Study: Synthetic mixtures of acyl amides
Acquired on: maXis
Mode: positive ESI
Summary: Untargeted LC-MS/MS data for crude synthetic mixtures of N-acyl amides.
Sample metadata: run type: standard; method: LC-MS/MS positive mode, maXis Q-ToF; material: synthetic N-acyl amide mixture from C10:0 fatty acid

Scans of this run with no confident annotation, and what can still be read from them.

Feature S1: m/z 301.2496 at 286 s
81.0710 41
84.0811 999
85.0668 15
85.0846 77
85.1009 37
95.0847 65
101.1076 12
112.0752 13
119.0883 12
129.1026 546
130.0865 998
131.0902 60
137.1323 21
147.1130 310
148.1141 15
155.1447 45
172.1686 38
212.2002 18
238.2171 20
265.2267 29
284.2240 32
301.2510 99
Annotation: [M+H]+ of C16H32N2O3; best candidate, uncertain: Lys-C10:0, CCCCCCCCCC(=O)NC(CCCCN)C(=O)O. Likely class: Carboxylic acids and derivatives. Confidence 0.65.
Ranked candidates for C16H32N2O3 [M+H]+: Lys-C10:0, CCCCCCCCCC(=O)NC(CCCCN)C(=O)O (0.65); other (0.35)
Peak assignments: 81.0710 C6H9+; 84.0811 C5H10N+; 129.1026 C6H13N2O+; 130.0865 C6H12NO2+; 147.1130 C6H15N2O2+; 301.2510 C16H33N2O3+ precursor

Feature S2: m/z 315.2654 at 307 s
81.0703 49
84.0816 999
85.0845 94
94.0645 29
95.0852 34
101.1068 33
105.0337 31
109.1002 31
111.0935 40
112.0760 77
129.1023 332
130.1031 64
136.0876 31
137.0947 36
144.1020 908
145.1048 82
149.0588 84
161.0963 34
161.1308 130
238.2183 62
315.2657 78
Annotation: C17H35N2O3+; most likely C17H34N2O3 as [M+H]+. No structure assigned. Likely class: Carboxylic acids and derivatives. Confidence 0.89.
Ranked candidates for C17H34N2O3 [M+H]+: methyl (2S)-6-amino-2-(decanoylamino)hexanoate, CCCCCCCCCC(=O)NC(CCCCN)C(=O)OC (in silico) (0.14); other (0.86)
Peak assignments: 81.0703 C6H9+; 84.0816 C5H10N+; 112.0760 C6H10NO+; 129.1023 C6H13N2O+; 144.1020 C7H14NO2+; 315.2657 C17H35N2O3+ precursor

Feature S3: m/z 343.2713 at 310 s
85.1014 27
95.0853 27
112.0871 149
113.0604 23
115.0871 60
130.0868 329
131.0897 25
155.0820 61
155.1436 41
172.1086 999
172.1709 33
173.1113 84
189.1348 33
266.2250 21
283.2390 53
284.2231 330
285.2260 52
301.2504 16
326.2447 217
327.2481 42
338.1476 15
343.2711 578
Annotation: [M+H]+ of C17H34N4O3; best candidate, uncertain: CCCCCCCCCC(=O)NC(CCCN=C(N)N)C(=O)OC. Confidence 0.66.
Ranked candidates for C17H34N4O3 [M+H]+: CCCCCCCCCC(=O)NC(CCCN=C(N)N)C(=O)OC (0.66); other (0.34)
Peak assignments: 112.0871 C5H10N3+; 115.0871 C5H11N2O+; 130.0868 C6H12NO2+; 155.0820 C7H11N2O2+; 155.1436 C10H19O+; 172.1086 C7H14N3O2+; 283.2390 C16H31N2O2+; 284.2231 C16H30NO3+; 326.2447 C17H32N3O3+; 343.2711 C17H35N4O3+ precursor

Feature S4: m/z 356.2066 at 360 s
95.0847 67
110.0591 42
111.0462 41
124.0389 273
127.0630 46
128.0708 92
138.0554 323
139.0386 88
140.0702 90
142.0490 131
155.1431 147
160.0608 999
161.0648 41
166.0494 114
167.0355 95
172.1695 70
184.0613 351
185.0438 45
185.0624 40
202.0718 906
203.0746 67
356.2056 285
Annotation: Ion formula probably C18H30NO6+. Confidence 0.53.
Peak assignments: 124.0389 C6H6NO2+; 128.0708 C6H10NO2+; 138.0554 C7H8NO2+; 139.0386 C7H7O3+; 140.0702 C7H10NO2+; 155.1431 C10H19O+; 160.0608 C6H10NO4+; 166.0494 C8H8NO3+; 172.1695 C10H22NO+; 184.0613 C8H10NO4+; 202.0718 C8H12NO5+; 356.2056 C18H30NO6+ precursor

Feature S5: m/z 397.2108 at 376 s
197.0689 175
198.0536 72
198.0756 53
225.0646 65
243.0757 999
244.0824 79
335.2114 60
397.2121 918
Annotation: C21H30N2NaO4+; most likely C21H30N2O4 as [M+Na]+. No structure assigned.

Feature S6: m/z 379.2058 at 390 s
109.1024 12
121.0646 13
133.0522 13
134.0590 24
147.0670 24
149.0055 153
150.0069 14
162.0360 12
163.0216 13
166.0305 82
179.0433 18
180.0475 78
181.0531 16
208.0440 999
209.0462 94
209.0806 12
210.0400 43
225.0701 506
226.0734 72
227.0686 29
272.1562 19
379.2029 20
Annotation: Tentative formulas, best first: C20H31N2O3S+ (score 0.36, explains 62%). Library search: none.

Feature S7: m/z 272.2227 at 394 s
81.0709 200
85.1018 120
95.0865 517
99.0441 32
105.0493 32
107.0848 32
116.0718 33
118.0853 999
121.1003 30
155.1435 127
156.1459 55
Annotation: Ion formula probably C15H30NO3+. This spectrum alone may not be enough to confirm it.

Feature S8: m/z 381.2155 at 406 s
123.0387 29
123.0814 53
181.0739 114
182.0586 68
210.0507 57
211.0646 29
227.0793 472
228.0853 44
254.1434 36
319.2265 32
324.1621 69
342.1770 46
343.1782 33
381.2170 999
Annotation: C21H30N2NaO3+; most likely C21H30N2O3 as [M+Na]+. No structure assigned. Confidence 0.76.
Ranked candidates for C21H30N2O3 [M+Na]+: C10:0 N-Acyl Tryptophan, CCCCCCCCCC(=O)NC(Cc1c[nH]c2ccccc12)C(=O)O (0.44); other (0.56)
Peak assignments: 123.0814 C8H11O+; 181.0739 C10H10N2Na+; 182.0586 C10H9NNaO+; 227.0793 C11H12N2NaO2+; 381.2170 C21H30N2NaO3+ precursor

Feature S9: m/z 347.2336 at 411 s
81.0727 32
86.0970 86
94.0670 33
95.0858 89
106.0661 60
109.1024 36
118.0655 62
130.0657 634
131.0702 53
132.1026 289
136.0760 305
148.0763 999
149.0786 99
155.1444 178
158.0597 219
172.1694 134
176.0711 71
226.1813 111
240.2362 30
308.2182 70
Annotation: Ion formula probably C20H31N2O3+. A better scan would help confirm this. Confidence 0.89.
Peak assignments: 86.0970 C5H12N+; 95.0858 C7H11+; 106.0661 C7H8N+; 118.0655 C8H8N+; 130.0657 C9H8N+; 132.1026 C6H14NO2+; 136.0760 C8H10NO+; 148.0763 C9H10NO+; 155.1444 C10H19O+; 158.0597 C10H8NO+; 172.1694 C10H22NO+; 176.0711 C10H10NO2+; 226.1813 C13H24NO2+

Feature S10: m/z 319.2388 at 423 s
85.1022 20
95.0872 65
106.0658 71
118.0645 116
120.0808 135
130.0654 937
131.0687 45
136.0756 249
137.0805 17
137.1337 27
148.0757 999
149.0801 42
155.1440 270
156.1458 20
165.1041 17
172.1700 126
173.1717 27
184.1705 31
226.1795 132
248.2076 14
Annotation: C19H31N2O2+; most likely C19H30N2O2 as [M+H]+. No structure assigned. Confidence 0.84.
Ranked candidates for C19H30N2O2 [M+H]+: CCCCCCCCCC(=O)NCCC(=O)c1ccccc1N (in silico) (0.20); other (0.80)
Peak assignments: 106.0658 C7H8N+; 118.0645 C8H8N+; 120.0808 C8H10N+; 130.0654 C9H8N+; 136.0756 C8H10NO+; 148.0757 C9H10NO+; 155.1440 C10H19O+; 172.1700 C10H22NO+

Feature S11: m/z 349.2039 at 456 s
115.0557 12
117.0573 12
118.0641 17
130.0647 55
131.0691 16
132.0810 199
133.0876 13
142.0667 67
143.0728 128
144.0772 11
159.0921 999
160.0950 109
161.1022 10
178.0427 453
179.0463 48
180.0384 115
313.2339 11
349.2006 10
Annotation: Fragments with one fitting formula: 159.0921 C10H11N2+, 132.0810 C9H10N+. Commonly read as 159.0921 (tryptophan immonium), though other structures fit. No formula scored well. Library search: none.

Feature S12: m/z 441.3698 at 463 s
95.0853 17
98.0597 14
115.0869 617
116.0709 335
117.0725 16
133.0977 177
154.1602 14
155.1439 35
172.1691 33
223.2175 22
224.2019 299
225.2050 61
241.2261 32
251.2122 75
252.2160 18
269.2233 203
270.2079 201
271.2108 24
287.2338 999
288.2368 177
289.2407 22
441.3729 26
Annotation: [M+H]+ of C25H48N2O4; best candidate, uncertain: 2,5-bis(decanoylamino)pentanoic acid, CCCCCCCCCC(=O)NCCCC(NC(=O)CCCCCCCCC)C(=O)O. Confidence 0.57.
Ranked candidates for C25H48N2O4 [M+H]+: 2,5-bis(decanoylamino)pentanoic acid, CCCCCCCCCC(=O)NCCCC(NC(=O)CCCCCCCCC)C(=O)O (0.57); 5-amino-2-[di(decanoyl)amino]pentanoic acid, CCCCCCCCCC(=O)N(C(=O)CCCCCCCCC)C(CCCN)C(=O)O (0.13); other (0.30)
Peak assignments: 115.0869 C5H11N2O+; 116.0709 C5H10NO2+; 133.0977 C5H13N2O2+; 224.2019 C14H26NO+; 251.2122 C15H27N2O+; 269.2233 C15H29N2O2+; 270.2079 C15H28NO3+; 287.2338 C15H31N2O3+; 441.3729 C25H49N2O4+ precursor

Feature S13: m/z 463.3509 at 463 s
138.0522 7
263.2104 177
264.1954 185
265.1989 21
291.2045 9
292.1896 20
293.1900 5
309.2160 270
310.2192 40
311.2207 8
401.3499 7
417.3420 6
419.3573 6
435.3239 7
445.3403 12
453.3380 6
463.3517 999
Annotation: [M+Na]+ of C25H48N2O4; best candidate, uncertain: 2,5-bis(decanoylamino)pentanoic acid, CCCCCCCCCC(=O)NCCCC(NC(=O)CCCCCCCCC)C(=O)O. This ion alone may not settle the call. Confidence 0.50.
Peak assignments: 263.2104 C14H28N2NaO+; 264.1954 C16H26NO2+; 292.1896 C15H27NNaO3+; 309.2160 C15H30N2NaO3+; 445.3403 C25H46N2NaO3+; 463.3517 C25H48N2NaO4+ precursor

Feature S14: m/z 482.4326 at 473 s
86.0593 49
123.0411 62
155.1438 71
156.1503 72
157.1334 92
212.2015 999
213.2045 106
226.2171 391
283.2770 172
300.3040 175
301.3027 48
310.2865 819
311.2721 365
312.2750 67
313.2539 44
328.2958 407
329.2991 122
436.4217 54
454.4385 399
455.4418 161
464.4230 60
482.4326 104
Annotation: Losses from the precursor: CO to 454.4385. Fragments with one fitting formula: 156.1503 C8H18N3+, 155.1438 C10H19O+. Tentative formulas, best first: C28H56N3O3+ (score 0.28, explains 62%). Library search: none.

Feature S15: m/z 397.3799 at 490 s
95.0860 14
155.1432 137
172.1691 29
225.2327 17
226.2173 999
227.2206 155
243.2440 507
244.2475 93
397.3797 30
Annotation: [M+H]+ of C24H48N2O2; a weak lead is N-[4-(decanoylamino)butyl]decanamide, CCCCCCCCCC(=O)NCCCCNC(=O)CCCCCCCCC or something close to it. Confidence 0.64.
Ranked candidates for C24H48N2O2 [M+H]+: N-[4-(decanoylamino)butyl]decanamide, CCCCCCCCCC(=O)NCCCCNC(=O)CCCCCCCCC (0.33); other (0.67)
Peak assignments: 155.1432 C10H19O+; 226.2173 C14H28NO+; 243.2440 C14H31N2O+; 397.3797 C24H49N2O2+ precursor

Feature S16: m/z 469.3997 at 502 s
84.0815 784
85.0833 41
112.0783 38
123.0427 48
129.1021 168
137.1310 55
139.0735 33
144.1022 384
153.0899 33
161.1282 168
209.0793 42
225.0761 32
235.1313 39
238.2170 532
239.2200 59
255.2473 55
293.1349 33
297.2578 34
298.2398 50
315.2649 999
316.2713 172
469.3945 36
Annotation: C27H53N2O4+; most likely C27H52N2O4 as [M+H]+. No structure assigned. Likely class: Carboxylic acids and derivatives. Confidence 0.71.
Ranked candidates for C27H52N2O4 [M+H]+: methyl (2S)-2,6-bis(decanoylamino)hexanoate, CCCCCCCCCC(=O)NCCCCC(NC(=O)CCCCCCCCC)C(=O)OC (0.41); other (0.59)
Peak assignments: 84.0815 C5H10N+; 129.1021 C6H13N2O+; 144.1022 C7H14NO2+; 161.1282 C7H17N2O2+; 238.2170 C15H28NO+; 315.2649 C17H35N2O3+

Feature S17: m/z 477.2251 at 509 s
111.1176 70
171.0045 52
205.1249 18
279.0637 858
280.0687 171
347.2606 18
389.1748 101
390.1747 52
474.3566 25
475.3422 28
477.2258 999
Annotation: [M+Na]+ of C27H34O6; a weak lead is CC(C)C(=O)OCC(C)(C)C(OC(=O)c1ccccc1C(=O)OCc1ccccc1)C(C)C or something close to it. Likely class: Benzene and substituted derivatives. Confidence 0.55.
Ranked candidates for C27H34O6 [M+Na]+: CC(C)C(=O)OCC(C)(C)C(OC(=O)c1ccccc1C(=O)OCc1ccccc1)C(C)C (0.55); CCCC(=O)OCC(C)(C)C(OC(=O)c1ccccc1C(=O)OCc1ccccc1)C(C)C (0.08); CC(C)C(=O)OC(C(C)C)C(C)(C)COC(=O)c1ccccc1C(=O)OCc1ccccc1 (in silico) (0.03); other (0.34)
Peak assignments: 111.1176 C8H15+; 279.0637 C15H12NaO4+; 477.2258 C27H34NaO6+ precursor

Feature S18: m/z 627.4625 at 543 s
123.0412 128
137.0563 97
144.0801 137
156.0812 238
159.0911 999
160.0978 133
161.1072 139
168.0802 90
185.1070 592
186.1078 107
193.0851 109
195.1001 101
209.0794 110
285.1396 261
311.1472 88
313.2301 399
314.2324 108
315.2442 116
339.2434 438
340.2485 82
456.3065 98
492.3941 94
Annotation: Fragments with one fitting formula: 161.1072 C10H13N2+, 160.0978 C7H14NO3+, 156.0812 C11H10N+. No formula scored well. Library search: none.

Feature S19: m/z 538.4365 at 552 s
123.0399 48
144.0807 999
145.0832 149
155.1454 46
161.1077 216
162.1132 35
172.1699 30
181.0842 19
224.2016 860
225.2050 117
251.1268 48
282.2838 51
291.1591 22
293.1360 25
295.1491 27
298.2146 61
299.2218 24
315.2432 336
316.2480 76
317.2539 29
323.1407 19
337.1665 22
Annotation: Fragments with one fitting formula: 161.1077 C10H13N2+, 144.0807 C10H10N+. No formula scored well. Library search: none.

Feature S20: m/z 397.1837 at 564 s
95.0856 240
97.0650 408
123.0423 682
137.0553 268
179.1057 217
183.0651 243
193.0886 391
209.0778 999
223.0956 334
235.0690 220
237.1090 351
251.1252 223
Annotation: Losses from the precursor: C6H10O4 to 251.1252. Fragments with one fitting formula: 97.0650 C6H9O+, 95.0856 C7H11+. No formula scored well. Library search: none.

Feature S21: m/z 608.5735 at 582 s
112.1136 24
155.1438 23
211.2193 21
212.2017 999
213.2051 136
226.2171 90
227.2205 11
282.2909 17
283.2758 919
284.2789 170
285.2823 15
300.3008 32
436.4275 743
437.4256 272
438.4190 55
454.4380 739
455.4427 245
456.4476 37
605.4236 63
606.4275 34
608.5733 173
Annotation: Tentative formulas, best first: C37H74N3O3+ (score 0.47, explains 68%). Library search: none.

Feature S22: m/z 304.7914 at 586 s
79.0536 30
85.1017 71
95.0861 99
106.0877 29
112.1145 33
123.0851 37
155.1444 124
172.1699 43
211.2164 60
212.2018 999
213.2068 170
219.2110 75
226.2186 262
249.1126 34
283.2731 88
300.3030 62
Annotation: Fragments with one fitting formula: 95.0861 C7H11+, 85.1017 C6H13+. No formula scored well. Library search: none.
